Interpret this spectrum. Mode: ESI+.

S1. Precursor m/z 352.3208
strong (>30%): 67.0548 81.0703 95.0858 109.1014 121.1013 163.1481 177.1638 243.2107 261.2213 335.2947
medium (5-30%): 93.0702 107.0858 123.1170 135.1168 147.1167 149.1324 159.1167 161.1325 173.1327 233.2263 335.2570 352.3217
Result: Tentative composition C22H42NO2+. Estimated probability 0.74. Elutes at 22.5 min.
Peak assignments: 67.0548: C5H7+; 81.0703: C6H9+; 93.0702: C7H9+; 95.0858: C7H11+; 107.0858: C8H11+; 109.1014: C8H13+; 121.1013: C9H13+; 123.1170: C9H15+; 135.1168: C10H15+; 147.1167: C11H15+; 149.1324: C11H17+; 159.1167: C12H15+; 161.1325: C12H17+; 163.1481: C12H19+; 173.1327: C13H17+; 177.1638: C13H21+; 233.2263: C17H29+; 335.2947: C22H39O2+ loss of NH3; 352.3217: precursor

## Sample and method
Sample origin: Pavona decussata
Instrument: ThermoTM Q-ExactiveTM mass spectrometer
Preparation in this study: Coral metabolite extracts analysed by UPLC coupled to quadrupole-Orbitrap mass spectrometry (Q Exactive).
Material: coral
Data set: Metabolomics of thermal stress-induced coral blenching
